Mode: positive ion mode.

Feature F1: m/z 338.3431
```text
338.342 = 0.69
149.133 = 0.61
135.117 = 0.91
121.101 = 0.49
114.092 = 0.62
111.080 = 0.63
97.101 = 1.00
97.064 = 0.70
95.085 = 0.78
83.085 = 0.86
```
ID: Likely formula C22H43NO ([M+H]+, ion C22H44NO+). (p = 0.95). tR 618 s.
Peak assignments: m/z 83.085 C6H11+; m/z 95.085 C7H11+; m/z 97.064 C6H9O+; m/z 97.101 C7H13+; m/z 111.080 C7H11O+; m/z 114.092 C6H12NO+; m/z 121.101 C9H13+; m/z 135.117 C10H15+; m/z 149.133 C11H17+; m/z 338.342 C22H44NO+ precursor

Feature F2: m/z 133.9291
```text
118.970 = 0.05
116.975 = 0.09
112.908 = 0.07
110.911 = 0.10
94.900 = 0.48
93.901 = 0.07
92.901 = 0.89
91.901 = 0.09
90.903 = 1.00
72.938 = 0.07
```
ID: Likely inorganic or metal-containing ion. (p = 0.80). tR 794 s.

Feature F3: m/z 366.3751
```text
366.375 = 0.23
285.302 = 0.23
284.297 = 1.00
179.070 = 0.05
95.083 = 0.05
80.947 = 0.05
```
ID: Ion formula C24H48NO+; adduct and structure open. A better scan would help confirm this. tR 608 s.

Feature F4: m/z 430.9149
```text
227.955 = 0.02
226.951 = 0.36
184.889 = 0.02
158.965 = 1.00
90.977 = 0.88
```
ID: Reads as salt cluster ion (C6H6O12Na7+). (p = 0.84). tR 789 s.

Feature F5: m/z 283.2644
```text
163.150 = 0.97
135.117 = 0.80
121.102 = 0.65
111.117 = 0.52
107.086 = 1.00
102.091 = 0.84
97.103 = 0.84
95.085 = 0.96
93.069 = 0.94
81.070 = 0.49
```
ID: Likely formula C18H34O2 ([M+H]+, ion C18H35O2+). (p = 0.79). tR 541 s.
Peak assignments: m/z 81.070 C6H9+; m/z 93.069 C7H9+; m/z 95.085 C7H11+; m/z 107.086 C8H11+; m/z 111.117 C8H15+; m/z 121.102 C9H13+; m/z 135.117 C10H15+

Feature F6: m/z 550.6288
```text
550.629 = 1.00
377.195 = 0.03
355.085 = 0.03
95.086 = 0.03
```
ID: Best ion formula, uncertain: C38H80N+. tR 591 s.

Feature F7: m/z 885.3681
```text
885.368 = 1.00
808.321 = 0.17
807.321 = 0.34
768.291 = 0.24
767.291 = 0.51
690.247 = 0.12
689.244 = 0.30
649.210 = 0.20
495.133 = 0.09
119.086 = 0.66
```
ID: Tentatively CC(C)(c1ccccc1)c1ccc(OP2(=O)OCC3(CO2)COP(=O)(Oc2ccc(C(C)(C)c4ccccc4)cc2C(C)(C)c2ccccc2)OC3)c(C(C)(C)c2ccccc2)c1 (C53H58O8P2, [M+H]+). (p = 0.55). tR 577 s.
Chance of each structure for C53H58O8P2 [M+H]+: CC(C)(c1ccccc1)c1ccc(OP2(=O)OCC3(CO2)COP(=O)(Oc2ccc(C(C)(C)c4ccccc4)cc2C(C)(C)c2ccccc2)OC3)c(C(C)(C)c2ccccc2)c1, p=0.55; other, p=0.45
Peak assignments: m/z 119.086 C9H11+; m/z 768.291 C51H46O3P2+•; m/z 807.321 C47H53O8P2+ (C6H6 lost); m/z 885.368 C53H59O8P2+ precursor

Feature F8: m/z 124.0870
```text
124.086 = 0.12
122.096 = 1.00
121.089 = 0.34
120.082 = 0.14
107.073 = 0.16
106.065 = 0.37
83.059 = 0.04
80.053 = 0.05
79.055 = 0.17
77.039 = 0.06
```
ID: Ion formula C6H10N3+; adduct and structure open. Possibly formed in the source. Some main peaks are unassigned, so the spectrum may be mixed. tR 790 s.

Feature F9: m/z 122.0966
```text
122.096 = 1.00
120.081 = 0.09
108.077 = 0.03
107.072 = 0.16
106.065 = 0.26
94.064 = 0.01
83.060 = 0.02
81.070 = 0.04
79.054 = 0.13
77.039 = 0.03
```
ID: Likely formula C8H11N ([M+H]+, ion C8H12N+). (p = 0.89). tR 789 s.
Chance of each structure for C8H11N [M+H]+: 2,4,6-Trimethylpyridine, Cc1cc(C)nc(C)c1, p=0.21; 3,5-Xylidine, Cc1cc(C)cc(N)c1, p=0.04; 2,3-Xylidine, Cc1cccc(N)c1C, p=0.03; 2,4-Dimethylaniline, Cc1ccc(N)c(C)c1, p=0.03; other, p=0.69
Peak assignments: m/z 77.039 C6H5+ (C2H7N lost); m/z 79.054 C6H7+ (C2H5N lost); m/z 81.070 C6H9+ (C2H3N lost); m/z 94.064 C6H8N+ (C2H4 lost); m/z 106.065 C7H8N+ (CH4 lost); m/z 107.072 C7H9N+•; m/z 122.096 C8H12N+ precursor

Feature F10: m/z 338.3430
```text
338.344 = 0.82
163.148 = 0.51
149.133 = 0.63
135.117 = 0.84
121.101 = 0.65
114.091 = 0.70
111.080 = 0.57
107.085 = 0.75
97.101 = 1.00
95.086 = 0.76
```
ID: Likely formula C22H43NO ([M+H]+, ion C22H44NO+). (p = 0.96). tR 649 s.
Peak assignments: m/z 95.086 C7H11+; m/z 97.101 C7H13+; m/z 107.085 C8H11+; m/z 111.080 C7H11O+; m/z 114.091 C6H12NO+; m/z 121.101 C9H13+; m/z 135.117 C10H15+; m/z 149.133 C11H17+; m/z 163.148 C12H19+; m/z 338.344 C22H44NO+ precursor

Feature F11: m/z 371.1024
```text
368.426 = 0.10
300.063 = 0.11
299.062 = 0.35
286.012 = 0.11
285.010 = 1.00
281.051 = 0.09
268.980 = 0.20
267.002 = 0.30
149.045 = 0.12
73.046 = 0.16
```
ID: Likely siloxane background ion. (p = 0.95). tR 537 s.

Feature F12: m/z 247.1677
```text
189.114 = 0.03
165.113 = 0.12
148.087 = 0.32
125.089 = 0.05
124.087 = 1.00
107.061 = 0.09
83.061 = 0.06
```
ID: Best ion formula, uncertain: C12H19N6+. (p = 0.74). tR 744 s.
Peak assignments: m/z 83.061 C4H7N2+; m/z 107.061 C6H7N2+; m/z 124.087 C6H10N3+; m/z 148.087 C8H10N3+ (C4H9N3 lost); m/z 165.113 C8H13N4+ (C4H6N2 lost)

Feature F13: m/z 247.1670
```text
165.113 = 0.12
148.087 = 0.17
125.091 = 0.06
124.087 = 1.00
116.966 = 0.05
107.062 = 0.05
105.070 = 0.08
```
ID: Best ion formula, uncertain: C12H19N6+. (p = 0.74). tR 514 s.
Peak assignments: m/z 105.070 C8H9+; m/z 124.087 C6H10N3+; m/z 148.087 C8H10N3+ (C4H9N3 lost); m/z 165.113 C8H13N4+ (C4H6N2 lost)

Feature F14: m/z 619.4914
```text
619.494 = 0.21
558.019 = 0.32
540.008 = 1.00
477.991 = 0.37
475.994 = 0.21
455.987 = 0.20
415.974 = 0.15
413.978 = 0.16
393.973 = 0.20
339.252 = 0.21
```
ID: Best ion formula, uncertain: C36H68NaO6+. Another ion of the same compound would help confirm this. Some main peaks are unassigned, so the spectrum may be mixed. tR 589 s.

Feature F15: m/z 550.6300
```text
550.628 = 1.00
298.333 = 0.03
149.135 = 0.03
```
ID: Best ion formula, uncertain: C38H80N+. A better scan would help confirm this. tR 593 s.

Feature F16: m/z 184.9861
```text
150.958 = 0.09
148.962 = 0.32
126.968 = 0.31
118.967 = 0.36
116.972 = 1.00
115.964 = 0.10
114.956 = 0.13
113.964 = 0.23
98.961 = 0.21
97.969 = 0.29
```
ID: Likely inorganic or metal-containing ion. (p = 0.80). tR 794 s.

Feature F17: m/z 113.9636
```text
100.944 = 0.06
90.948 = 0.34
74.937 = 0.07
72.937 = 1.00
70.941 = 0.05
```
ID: Likely inorganic or metal-containing ion. (p = 0.80). tR 796 s.

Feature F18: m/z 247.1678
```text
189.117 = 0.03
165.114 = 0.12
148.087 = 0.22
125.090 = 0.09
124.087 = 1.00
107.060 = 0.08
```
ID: Best ion formula, uncertain: C12H19N6+. (p = 0.74). tR 776 s.
Peak assignments: m/z 107.060 C6H7N2+; m/z 124.087 C6H10N3+; m/z 148.087 C8H10N3+ (C4H9N3 lost); m/z 165.114 C8H13N4+ (C4H6N2 lost)

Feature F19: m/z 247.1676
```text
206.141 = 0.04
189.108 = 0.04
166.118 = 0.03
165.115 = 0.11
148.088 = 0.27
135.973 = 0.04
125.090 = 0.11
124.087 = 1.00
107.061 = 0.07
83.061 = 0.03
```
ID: Best ion formula, uncertain: C12H19N6+. This spectrum alone may not be enough to confirm it. (p = 0.74). tR 711 s.
Peak assignments: m/z 107.061 C6H7N2+; m/z 124.087 C6H10N3+; m/z 206.141 C10H16N5+ (C2H3N lost)

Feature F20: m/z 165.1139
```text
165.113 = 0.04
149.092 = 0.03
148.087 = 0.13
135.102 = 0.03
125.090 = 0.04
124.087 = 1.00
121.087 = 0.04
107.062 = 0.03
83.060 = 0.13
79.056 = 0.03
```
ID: Ion formula C8H13N4+; adduct and structure open. A better scan would help confirm this. (p = 0.97). tR 787 s.
Peak assignments: m/z 83.060 C4H7N2+ (C4H6N2 lost); m/z 124.087 C6H10N3+ (C2H3N lost); m/z 148.087 C8H10N3+ (NH3 lost); m/z 165.113 C8H13N4+ precursor

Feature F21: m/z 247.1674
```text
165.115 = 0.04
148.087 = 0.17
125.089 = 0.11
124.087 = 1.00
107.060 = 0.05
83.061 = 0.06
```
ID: Best ion formula, uncertain: C12H19N6+. (p = 0.74). tR 619 s.
Peak assignments: m/z 83.061 C4H7N2+; m/z 107.060 C6H7N2+; m/z 124.087 C6H10N3+; m/z 148.087 C8H10N3+ (C4H9N3 lost)

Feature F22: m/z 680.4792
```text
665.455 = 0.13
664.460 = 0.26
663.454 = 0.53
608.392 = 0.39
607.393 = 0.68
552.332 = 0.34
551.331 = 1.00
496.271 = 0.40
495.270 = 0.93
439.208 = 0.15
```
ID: Likely Tris(2,4-di-tert-butylphenyl)phosphate, CC(C)(C)c1ccc(OP(=O)(Oc2ccc(C(C)(C)C)cc2C(C)(C)C)Oc2ccc(C(C)(C)C)cc2C(C)(C)C)c(C(C)(C)C)c1 (C42H63O4P, [M+NH4]+). Class: Organic phosphoric acids and derivatives. (p = 0.75). tR 702 s.
Chance of each structure for C42H63O4P [M+NH4]+: Tris(2,4-di-tert-butylphenyl)phosphate, CC(C)(C)c1ccc(OP(=O)(Oc2ccc(C(C)(C)C)cc2C(C)(C)C)Oc2ccc(C(C)(C)C)cc2C(C)(C)C)c(C(C)(C)C)c1, p=0.75; other, p=0.25
Peak assignments: m/z 551.331 C34H48O4P+; m/z 607.393 C38H56O4P+ (C4H11N lost); m/z 663.454 C42H64O4P+ (NH3 lost)

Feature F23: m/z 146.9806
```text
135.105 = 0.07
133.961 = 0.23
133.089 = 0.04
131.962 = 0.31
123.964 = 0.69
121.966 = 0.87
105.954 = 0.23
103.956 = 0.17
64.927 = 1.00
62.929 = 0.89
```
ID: Likely inorganic or metal-containing ion. (p = 0.80). tR 789 s.

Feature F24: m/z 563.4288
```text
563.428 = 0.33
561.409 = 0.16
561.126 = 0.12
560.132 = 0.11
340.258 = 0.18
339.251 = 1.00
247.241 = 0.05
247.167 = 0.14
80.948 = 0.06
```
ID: Best ion formula, uncertain: C32H60NaO6+. (p = 0.59). tR 542 s.
Peak assignments: m/z 247.167 C14H24NaO2+; m/z 247.241 C18H31+; m/z 563.428 C32H60NaO6+ precursor

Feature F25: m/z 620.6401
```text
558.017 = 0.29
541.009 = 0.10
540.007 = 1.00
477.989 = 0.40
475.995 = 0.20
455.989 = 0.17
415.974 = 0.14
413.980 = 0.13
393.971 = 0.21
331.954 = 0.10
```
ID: Likely inorganic or metal-containing ion. A better scan would help confirm this. (p = 0.68). tR 611 s.

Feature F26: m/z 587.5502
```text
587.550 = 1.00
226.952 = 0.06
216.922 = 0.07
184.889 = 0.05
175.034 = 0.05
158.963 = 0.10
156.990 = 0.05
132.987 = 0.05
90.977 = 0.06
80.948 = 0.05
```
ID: Likely inorganic or metal-containing ion. A better scan would help confirm this. (p = 0.78). tR 778 s.

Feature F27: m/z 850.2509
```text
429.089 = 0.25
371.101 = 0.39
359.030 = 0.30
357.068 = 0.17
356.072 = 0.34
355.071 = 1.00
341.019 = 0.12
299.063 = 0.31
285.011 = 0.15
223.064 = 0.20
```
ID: Likely siloxane background ion. (p = 0.95). tR 652 s.

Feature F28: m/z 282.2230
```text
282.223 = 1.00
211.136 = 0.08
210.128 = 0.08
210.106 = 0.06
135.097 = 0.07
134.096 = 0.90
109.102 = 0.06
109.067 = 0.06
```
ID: Tentatively N-phenyl-4-(2,4,4-trimethylpentan-2-yl)aniline, CC(C)(C)CC(C)(C)c1ccc(Nc2ccccc2)cc1 (C20H27N, [M+H]+). Class: Benzene and substituted derivatives. (p = 0.57). tR 528 s.
Chance of each structure for C20H27N [M+H]+: N-phenyl-4-(2,4,4-trimethylpentan-2-yl)aniline, CC(C)(C)CC(C)(C)c1ccc(Nc2ccccc2)cc1, p=0.57; DBDPA, CC(C)(C)c1ccc(Nc2ccc(C(C)(C)C)cc2)cc1, p=0.10; 4-(2-methylheptan-2-yl)-N-phenylaniline, CCCCCC(C)(C)c1ccc(Nc2ccccc2)cc1, p=0.06; other, p=0.27
Peak assignments: m/z 134.096 C9H12N+; m/z 210.128 C15H16N+ (C5H12 lost); m/z 282.223 C20H28N+ precursor

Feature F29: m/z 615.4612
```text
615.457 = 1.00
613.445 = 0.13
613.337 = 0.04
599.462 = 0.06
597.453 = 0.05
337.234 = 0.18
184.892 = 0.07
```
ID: Likely formula C36H64O6 ([M+Na]+, ion C36H64NaO6+). tR 551 s.

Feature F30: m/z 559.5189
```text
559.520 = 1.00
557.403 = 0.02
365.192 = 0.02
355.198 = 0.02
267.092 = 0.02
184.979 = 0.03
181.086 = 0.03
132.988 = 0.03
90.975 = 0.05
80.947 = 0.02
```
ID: Ion formula C34H68N2NaO2+; adduct and structure open. Another ion of the same compound would help confirm this. tR 713 s.

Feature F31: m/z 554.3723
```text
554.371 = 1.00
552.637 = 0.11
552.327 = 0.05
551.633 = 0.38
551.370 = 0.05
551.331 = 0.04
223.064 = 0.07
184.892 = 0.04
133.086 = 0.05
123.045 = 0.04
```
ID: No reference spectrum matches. No confident formula. Small ions: 133.086 C6H13O3+, 123.045 C7H7O2+. tR 574 s.

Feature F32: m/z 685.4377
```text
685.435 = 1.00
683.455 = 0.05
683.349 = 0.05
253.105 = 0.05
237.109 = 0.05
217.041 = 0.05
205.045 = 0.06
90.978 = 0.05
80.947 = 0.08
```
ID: Best ion formula, uncertain: C42H63NaO4P+. Another ion of the same compound would help confirm this. tR 697 s.

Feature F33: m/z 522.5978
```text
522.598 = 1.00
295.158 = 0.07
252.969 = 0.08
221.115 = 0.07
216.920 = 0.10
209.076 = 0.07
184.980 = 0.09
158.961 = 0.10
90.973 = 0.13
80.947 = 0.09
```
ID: Best ion formula, uncertain: C36H76N+. A better scan would help confirm this. tR 761 s.

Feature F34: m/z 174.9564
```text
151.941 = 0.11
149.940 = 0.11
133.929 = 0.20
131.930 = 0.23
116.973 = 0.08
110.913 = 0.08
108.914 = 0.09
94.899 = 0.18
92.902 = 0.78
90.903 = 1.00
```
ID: Likely inorganic or metal-containing ion. (p = 0.80). tR 794 s.

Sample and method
Species: Homo sapiens
Acquired on: maXis
Clinical group: HIV infection
Method: C18 reverse phase, positive ESI, Bruker maXis Impact HD
Extract: ethanol-water (9:1)
Material: blood plasma
Title: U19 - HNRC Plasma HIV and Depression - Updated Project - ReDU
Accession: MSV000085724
